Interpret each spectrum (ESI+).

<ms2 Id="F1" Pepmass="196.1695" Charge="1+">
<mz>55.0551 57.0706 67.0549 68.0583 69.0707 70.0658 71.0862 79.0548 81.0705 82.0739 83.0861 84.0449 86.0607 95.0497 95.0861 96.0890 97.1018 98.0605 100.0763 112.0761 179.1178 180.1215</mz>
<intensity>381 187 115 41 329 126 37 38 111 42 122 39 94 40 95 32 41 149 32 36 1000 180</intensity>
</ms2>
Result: Composition C12H22NO+; not identified further. (p = 0.96). Observed at 1.8 min.
Annotated peaks: m/z 55.0551 C4H7+; m/z 57.0706 C4H9+; m/z 67.0549 C5H7+; m/z 69.0707 C5H9+; m/z 70.0658 C4H8N+; m/z 81.0705 C6H9+; m/z 83.0861 C6H11+; m/z 86.0607 C4H8NO+; m/z 95.0497 C6H7O+; m/z 95.0861 C7H11+; m/z 97.1018 C7H13+ loss of C5H9NO; m/z 98.0605 C5H8NO+ loss of C7H14

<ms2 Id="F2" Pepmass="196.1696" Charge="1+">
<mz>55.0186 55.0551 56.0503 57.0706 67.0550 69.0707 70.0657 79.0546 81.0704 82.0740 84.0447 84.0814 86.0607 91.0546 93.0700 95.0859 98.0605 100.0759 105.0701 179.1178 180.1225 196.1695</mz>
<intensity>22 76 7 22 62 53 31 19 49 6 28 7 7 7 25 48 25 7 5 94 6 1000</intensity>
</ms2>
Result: C12H22NO+; most likely C12H21NO as [M+H]+. No structure assigned. (p = 0.73). Observed at 1.8 min.
Ranked candidates for C12H21NO [M+H]+: 5-[(E)-oct-1-enyl]pyrrolidin-2-one, CCCCCCC=CC1CCC(=O)N1: 0.16; something else: 0.84
Annotated peaks: m/z 55.0186 C3H3O+; m/z 55.0551 C4H7+; m/z 56.0503 C3H6N+; m/z 57.0706 C4H9+; m/z 67.0550 C5H7+; m/z 69.0707 C5H9+; m/z 70.0657 C4H8N+; m/z 79.0546 C6H7+; m/z 81.0704 C6H9+; m/z 84.0447 C4H6NO+; m/z 84.0814 C5H10N+; m/z 86.0607 C4H8NO+; m/z 91.0546 C7H7+; m/z 93.0700 C7H9+; m/z 95.0859 C7H11+; m/z 98.0605 C5H8NO+ loss of C7H14; m/z 100.0759 C5H10NO+ loss of C7H12; m/z 105.0701 C8H9+ loss of C4H13NO; m/z 196.1695 precursor

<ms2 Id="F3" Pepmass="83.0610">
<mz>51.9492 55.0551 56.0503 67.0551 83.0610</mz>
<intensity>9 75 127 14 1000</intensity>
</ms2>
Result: Ion formula probably C4H7N2+. (p = 0.83). Observed at 1.8 min.
Ranked candidates for C4H6N2 [M+H]+: Fomepizole, Cc1cn[nH]c1: 0.09; 4-methylimidazole, Cc1cnc[nH]1: 0.07; 1-Methylimidazole, Cn1ccnc1: 0.05; 2-Methylimidazole, Cc1ncc[nH]1: 0.04; something else: 0.75
Annotated peaks: m/z 56.0503 C3H6N+ loss of HCN; m/z 83.0610 precursor

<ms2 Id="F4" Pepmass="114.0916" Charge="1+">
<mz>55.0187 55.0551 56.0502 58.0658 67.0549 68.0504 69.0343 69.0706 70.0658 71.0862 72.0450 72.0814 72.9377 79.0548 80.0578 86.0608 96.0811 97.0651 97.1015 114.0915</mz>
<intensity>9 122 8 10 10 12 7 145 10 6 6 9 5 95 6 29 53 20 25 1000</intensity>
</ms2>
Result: Tentatively Caprolactam, OC1=NCCCCC1 (C6H11NO, [M+H]+). (p = 0.55). Observed at 1.8 min.
Ranked candidates for C6H11NO [M+H]+: Caprolactam, OC1=NCCCCC1: 0.55; Cyclohexanone oxime, ON=C1CCCCC1: 0.07; something else: 0.38
Annotated peaks: m/z 55.0187 C3H3O+ loss of C3H9N; m/z 55.0551 C4H7+ loss of C2H5NO; m/z 56.0502 C3H6N+ loss of C3H6O; m/z 58.0658 C3H8N+ loss of C3H4O; m/z 67.0549 C5H7+ loss of CH5NO; m/z 68.0504 C4H6N+ loss of C2H6O; m/z 69.0343 C4H5O+ loss of C2H7N; m/z 69.0706 C5H9+ loss of CH3NO; m/z 70.0658 C4H8N+ loss of C2H4O; m/z 71.0862 C5H11+ loss of HNCO; m/z 72.0450 C3H6NO+ loss of C3H6; m/z 72.0814 C4H10N+ loss of C2H2O; m/z 79.0548 C6H7+ loss of H2O + NH3; m/z 86.0608 C4H8NO+ loss of C2H4; m/z 96.0811 C6H10N+ loss of H2O; m/z 97.0651 C6H9O+ loss of NH3; m/z 114.0915 precursor

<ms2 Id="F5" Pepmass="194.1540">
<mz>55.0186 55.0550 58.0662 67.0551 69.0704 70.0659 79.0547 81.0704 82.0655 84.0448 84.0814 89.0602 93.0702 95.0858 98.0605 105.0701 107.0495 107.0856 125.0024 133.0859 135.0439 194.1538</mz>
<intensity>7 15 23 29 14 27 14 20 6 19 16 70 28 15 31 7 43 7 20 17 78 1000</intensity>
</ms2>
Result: Ion formula probably C12H20NO+. This spectrum alone may not be enough to confirm it. (p = 0.83). Observed at 1.8 min.
Ranked candidates for C12H19NO [M+H]+: 1-azatricyclo[7.3.1.05,13]tridecan-2-one, O=C1CCC2CCCC3CCCN1C32: 0.12; something else: 0.88
Annotated peaks: m/z 55.0186 C3H3O+; m/z 55.0550 C4H7+; m/z 58.0662 C3H8N+; m/z 67.0551 C5H7+; m/z 69.0704 C5H9+; m/z 70.0659 C4H8N+; m/z 79.0547 C6H7+; m/z 81.0704 C6H9+; m/z 82.0655 C5H8N+; m/z 84.0448 C4H6NO+; m/z 84.0814 C5H10N+; m/z 93.0702 C7H9+; m/z 95.0858 C7H11+ loss of C5H9NO; m/z 98.0605 C5H8NO+ loss of C7H12; m/z 105.0701 C8H9+ loss of C4H11NO; m/z 107.0495 C7H7O+ loss of C5H13N; m/z 107.0856 C8H11+ loss of C4H9NO; m/z 194.1538 precursor

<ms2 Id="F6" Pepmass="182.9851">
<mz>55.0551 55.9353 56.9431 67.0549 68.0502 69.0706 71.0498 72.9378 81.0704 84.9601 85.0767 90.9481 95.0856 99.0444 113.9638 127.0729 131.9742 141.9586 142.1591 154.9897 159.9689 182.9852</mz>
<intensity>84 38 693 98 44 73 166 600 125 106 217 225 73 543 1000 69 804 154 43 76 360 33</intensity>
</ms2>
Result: Unassigned. Observed at 1.8 min.

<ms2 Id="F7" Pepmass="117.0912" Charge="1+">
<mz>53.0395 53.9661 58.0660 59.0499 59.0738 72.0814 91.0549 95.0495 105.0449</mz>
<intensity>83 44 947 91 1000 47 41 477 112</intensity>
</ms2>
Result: C6H13O2+; most likely C6H12O2 as [M+H]+. No structure assigned. Some main peaks are unassigned, so the spectrum may be mixed. Observed at 1.8 min.

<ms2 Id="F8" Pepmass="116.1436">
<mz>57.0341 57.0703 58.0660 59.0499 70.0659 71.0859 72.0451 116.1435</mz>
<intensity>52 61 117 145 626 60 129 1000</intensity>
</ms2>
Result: Fragments with one fitting formula: 71.0859 C5H11+, 57.0703 C4H9+. Observed at 1.8 min.

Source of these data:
Study organism: Water
Study design: Inter-laboratory trial for non-target analysis of passive sampler extracts from a drinking water treatment plant. Extracts from source river water and treated drinking water (2 or 4 day exposure), a procedural blank and internal standards were analysed by many laboratories with a pre-defined and an in-house LC-HRMS method.
Run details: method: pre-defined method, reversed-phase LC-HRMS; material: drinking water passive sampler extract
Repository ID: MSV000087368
